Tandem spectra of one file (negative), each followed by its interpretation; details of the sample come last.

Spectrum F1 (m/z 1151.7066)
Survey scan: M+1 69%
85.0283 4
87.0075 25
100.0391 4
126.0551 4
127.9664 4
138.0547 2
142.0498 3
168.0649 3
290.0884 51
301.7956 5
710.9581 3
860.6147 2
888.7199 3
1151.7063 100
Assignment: Fragment formulas: 290.0884 C11H16NO8-, 126.0551 C6H8NO2-. Likely formula C57H104N2O21 ([M-H]-, ion C57H103N2O21-). Class: Sphingolipids. (p = 0.91). Retention 248 s. CE 40.
Structure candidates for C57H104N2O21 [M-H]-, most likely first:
- GM3 d18:1/16:0, CCCCCCCCCCCCCC=CC(O)C(COC1OC(CO)C(OC2OC(CO)C(O)C(OC3(C(=O)O)CC(O)C(NC(C)=O)C(C(O)C(O)CO)O3)C2O)C(O)C1O)NC(=O)CCCCCCCCCCCCCCC, p=0.30
- GM3 d20:1/14:0, CCCCCCCCCCCCCCCC=CC(O)C(COC1OC(CO)C(OC2OC(CO)C(O)C(OC3(C(=O)O)CC(O)C(NC(C)=O)C(C(O)C(O)CO)O3)C2O)C(O)C1O)NC(=O)CCCCCCCCCCCCC, p=0.10
- CCCCCCCCCCCCCCC=CC(O)C(COC1OC(CO)C(OC2OC(CO)C(O)C(OC3(C(=O)O)CC(O)C(NC(C)=O)C(C(O)C(O)CO)O3)C2O)C(O)C1O)NC(=O)CCCCCCCCCCCCCC, p=0.03
- CCCCCCCCCC=CC(O)C(COC1OC(CO)C(OC2OC(CO)C(O)C(OC3(C(=O)O)CC(O)C(NC(C)=O)C(C(O)C(O)CO)O3)C2O)C(O)C1O)NC(=O)CCCCCCCCCCCCCCCCCCC, p=0.03
- none of these, p=0.54

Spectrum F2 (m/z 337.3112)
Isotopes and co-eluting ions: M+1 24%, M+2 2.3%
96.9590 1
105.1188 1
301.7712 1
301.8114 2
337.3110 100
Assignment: Ion formula C22H41O2-; adduct and structure open. This scan alone may not settle the call. Retention 249 s. CE 40.

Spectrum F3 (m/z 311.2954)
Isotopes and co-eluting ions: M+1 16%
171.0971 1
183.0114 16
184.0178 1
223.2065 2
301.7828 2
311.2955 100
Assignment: Best ion formula, uncertain: C20H39O2-. May be an in-source fragment. Retention 249 s. CE 40.

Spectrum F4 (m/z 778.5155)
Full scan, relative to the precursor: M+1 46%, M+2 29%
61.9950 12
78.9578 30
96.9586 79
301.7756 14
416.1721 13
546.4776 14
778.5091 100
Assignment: Likely formula C40H77NO11S ([M-H]-, ion C40H76NO11S-). Retention 250 s. CE 40.

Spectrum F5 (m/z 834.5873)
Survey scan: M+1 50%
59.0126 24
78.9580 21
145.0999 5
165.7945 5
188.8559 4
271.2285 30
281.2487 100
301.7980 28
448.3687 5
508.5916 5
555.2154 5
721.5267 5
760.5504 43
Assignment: Fragment formulas: 760.5504 C41H79NO9P-, 281.2487 C18H33O2-. Best ion formula, uncertain: C44H85NO11P-. (p = 0.69). Retention 250 s. CE 40.

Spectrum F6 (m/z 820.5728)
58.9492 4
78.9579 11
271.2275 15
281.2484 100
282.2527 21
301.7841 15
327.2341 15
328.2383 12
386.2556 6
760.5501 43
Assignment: Peaks explained: 760.5501 C41H79NO9P-, 281.2484 C18H33O2-, 271.2275 C16H31O3-. Tentatively the lipid PC 34:1;O (C42H82NO9P, [M+HCOO]-). (p = 0.51) The spectrum may be mixed. Retention 251 s. CE 40.

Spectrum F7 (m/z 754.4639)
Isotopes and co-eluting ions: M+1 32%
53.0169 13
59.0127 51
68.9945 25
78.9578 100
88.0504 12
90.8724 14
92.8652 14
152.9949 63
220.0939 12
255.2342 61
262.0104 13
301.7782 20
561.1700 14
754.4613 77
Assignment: Best ion formula, uncertain: C38H70NNaO10P-. Another ion of the same compound would help confirm this. Retention 256 s. CE 40.

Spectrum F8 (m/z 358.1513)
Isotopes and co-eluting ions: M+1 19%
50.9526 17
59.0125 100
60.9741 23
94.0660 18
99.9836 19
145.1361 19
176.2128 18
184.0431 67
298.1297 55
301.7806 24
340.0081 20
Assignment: Peaks explained: 298.1297 C14H20NO6-, 94.0660 C6H8N-. Best ion formula, uncertain: C16H24NO8-. Much of the strong signal is not assigned to this ion. Retention 258 s. CE 40.

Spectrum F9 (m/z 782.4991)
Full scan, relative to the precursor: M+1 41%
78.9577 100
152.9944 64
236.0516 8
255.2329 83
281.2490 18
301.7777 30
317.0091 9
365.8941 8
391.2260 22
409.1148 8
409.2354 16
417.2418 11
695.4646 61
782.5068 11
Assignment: Peaks explained: 695.4646 C39H68O8P-, 409.2354 C19H38O7P-, 391.2260 C19H36O6P-, 281.2490 C18H33O2-, 255.2329 C16H31O2-. Ion formula C42H73NO10P-; adduct and structure open. (p = 1.00). Retention 259 s. CE 40.

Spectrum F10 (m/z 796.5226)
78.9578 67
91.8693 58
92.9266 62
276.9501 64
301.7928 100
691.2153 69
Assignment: Best ion formula, uncertain: C44H76O10P-. The selected precursor is its M+1 isotope peak. Retention 261 s. CE 40.

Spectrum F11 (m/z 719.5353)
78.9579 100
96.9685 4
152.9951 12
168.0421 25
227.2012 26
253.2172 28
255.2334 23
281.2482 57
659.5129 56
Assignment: Assigned ions: 659.5129 C36H72N2O6P-, 281.2482 C18H33O2-, 255.2334 C16H31O2-, 253.2172 C16H29O2-, 227.2012 C14H27O2-, 168.0421 C4H11NO4P-. Best ion formula, uncertain: C38H76N2O8P-. (p = 0.83) The spectrum may be mixed. Retention 262 s. CE 40.

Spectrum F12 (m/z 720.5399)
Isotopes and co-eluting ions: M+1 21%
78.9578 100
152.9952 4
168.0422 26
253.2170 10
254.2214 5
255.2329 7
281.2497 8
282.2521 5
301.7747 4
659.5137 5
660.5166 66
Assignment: Best ion formula, uncertain: C38H76N2O8P-. The selected precursor is its M+1 isotope peak. Retention 263 s. CE 40.

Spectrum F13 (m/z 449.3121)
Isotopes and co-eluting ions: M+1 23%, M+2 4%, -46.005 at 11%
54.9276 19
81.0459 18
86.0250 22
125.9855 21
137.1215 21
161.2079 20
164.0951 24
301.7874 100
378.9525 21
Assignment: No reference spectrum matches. No confident formula. Retention 264 s. CE 40.

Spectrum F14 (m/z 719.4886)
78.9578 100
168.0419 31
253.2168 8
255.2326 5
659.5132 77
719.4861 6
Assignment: Ion formula C38H72O10P-; adduct and structure open. This scan alone may not settle the call. The spectrum may be mixed. Retention 264 s. CE 40.

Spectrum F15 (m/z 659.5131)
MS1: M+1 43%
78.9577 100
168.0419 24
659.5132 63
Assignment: Best ion formula, uncertain: C36H72N2O6P-. Retention 265 s. CE 40.

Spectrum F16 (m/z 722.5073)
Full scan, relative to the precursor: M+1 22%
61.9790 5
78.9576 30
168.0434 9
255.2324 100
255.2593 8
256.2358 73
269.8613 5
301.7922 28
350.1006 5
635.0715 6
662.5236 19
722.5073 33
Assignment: Ion formula C38H74O10P-; adduct and structure open. The selected precursor is its M+1 isotope peak. Retention 265 s. CE 40.

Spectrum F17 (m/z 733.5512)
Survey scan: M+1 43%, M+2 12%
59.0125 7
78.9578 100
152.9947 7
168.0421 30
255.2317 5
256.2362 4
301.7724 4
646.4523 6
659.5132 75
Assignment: Fragment formulas: 659.5132 C36H72N2O6P-, 255.2317 C16H31O2-, 168.0421 C4H11NO4P-. Ion formula C39H78N2O8P-; adduct and structure open. (p = 0.99). Retention 267 s. CE 40.

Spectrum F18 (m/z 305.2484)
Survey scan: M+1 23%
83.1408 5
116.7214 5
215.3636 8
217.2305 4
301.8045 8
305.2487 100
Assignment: Best ion formula, uncertain: C20H33O2-. May be an in-source fragment. Retention 267 s. CE 40.

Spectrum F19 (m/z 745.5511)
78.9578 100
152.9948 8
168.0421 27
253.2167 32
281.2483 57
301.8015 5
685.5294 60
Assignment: Fragment formulas: 685.5294 C38H74N2O6P-, 281.2483 C18H33O2-, 253.2167 C16H29O2-, 168.0421 C4H11NO4P-. Ion formula C40H78N2O8P-; adduct and structure open. (p = 0.97) The spectrum may be mixed. Retention 269 s. CE 40.

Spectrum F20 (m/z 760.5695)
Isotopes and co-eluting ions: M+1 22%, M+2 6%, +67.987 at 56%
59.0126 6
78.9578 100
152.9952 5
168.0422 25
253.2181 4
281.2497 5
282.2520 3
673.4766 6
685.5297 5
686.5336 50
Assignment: Ion formula C41H80N2O8P-; adduct and structure open. The selected precursor is its M+1 isotope peak. Retention 269 s. CE 40.

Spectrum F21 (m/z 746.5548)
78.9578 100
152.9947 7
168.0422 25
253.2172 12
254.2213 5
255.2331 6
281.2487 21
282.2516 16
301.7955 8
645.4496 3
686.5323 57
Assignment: Ion formula C40H78N2O8P-; adduct and structure open. The selected precursor is its M+1 isotope peak. The spectrum may be mixed. Retention 269 s. CE 40.

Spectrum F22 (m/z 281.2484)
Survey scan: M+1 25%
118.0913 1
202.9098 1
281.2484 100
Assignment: Best ion formula, uncertain: C18H33O2-. This scan alone may not settle the call. Retention 271 s. CE 40.

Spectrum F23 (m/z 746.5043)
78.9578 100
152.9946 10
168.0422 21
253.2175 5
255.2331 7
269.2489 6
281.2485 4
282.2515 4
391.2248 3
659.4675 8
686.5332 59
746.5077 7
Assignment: Best ion formula, uncertain: C40H74O10P-. The selected precursor is its M+1 isotope peak. The spectrum may be mixed. Retention 272 s. CE 40.

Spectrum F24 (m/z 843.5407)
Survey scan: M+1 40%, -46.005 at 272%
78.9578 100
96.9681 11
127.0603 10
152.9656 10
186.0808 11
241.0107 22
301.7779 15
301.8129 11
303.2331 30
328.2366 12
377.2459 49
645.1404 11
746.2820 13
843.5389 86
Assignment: Assigned ions: 377.2459 C19H38O5P-, 303.2331 C20H31O2-, 241.0107 C6H10O8P-. Ion formula C45H80O12P-; adduct and structure open. Retention 273 s. CE 40.

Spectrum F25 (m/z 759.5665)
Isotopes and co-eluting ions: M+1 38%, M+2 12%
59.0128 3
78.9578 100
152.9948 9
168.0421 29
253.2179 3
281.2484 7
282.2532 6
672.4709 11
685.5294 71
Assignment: Peaks explained: 685.5294 C38H74N2O6P-, 168.0421 C4H11NO4P-. Ion formula C41H80N2O8P-; adduct and structure open. Class: Sphingolipids. (p = 1.00). Retention 273 s. CE 40.

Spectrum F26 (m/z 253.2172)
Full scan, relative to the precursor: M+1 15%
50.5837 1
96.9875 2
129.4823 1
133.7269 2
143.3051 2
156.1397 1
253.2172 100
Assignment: Best ion formula, uncertain: C16H29O2-. This scan alone may not settle the call. Retention 273 s. CE 40.

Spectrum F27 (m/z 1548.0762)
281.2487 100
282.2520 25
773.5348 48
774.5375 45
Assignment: Best ion formula, uncertain: C84H157O20P2-. Another ion of the same compound would help confirm this. Much of the strong signal is not assigned to this ion. Retention 274 s. CE 40.

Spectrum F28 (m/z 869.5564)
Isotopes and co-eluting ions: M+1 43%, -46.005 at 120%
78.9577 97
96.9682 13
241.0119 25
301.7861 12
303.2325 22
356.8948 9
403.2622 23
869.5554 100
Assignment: Main product ions: 403.2622 C21H40O5P-, 241.0119 C6H10O8P-. Best ion formula, uncertain: C47H82O12P-. Retention 275 s. CE 40.

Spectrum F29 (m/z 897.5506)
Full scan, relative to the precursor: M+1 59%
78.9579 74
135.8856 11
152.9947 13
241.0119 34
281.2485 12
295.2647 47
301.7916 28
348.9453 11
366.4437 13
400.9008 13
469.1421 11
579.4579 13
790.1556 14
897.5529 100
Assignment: Best ion formula, uncertain: C48H82O13P-. This scan alone may not settle the call. Retention 276 s. CE 40.

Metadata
Species: Homo sapiens; Rickettsia parkeri
Mass spectrometer: Thermo Q Exactive HF hybrid Orbitrap
Study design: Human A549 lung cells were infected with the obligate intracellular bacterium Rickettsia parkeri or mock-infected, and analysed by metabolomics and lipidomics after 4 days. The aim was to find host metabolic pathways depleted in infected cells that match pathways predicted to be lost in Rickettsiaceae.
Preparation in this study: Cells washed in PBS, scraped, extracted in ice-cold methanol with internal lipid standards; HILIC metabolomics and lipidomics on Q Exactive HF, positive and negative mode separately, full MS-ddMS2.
Material: A549 cells
Treatment: Rickettsia parkeri infection
Time: 4 days
Strain: A549
Data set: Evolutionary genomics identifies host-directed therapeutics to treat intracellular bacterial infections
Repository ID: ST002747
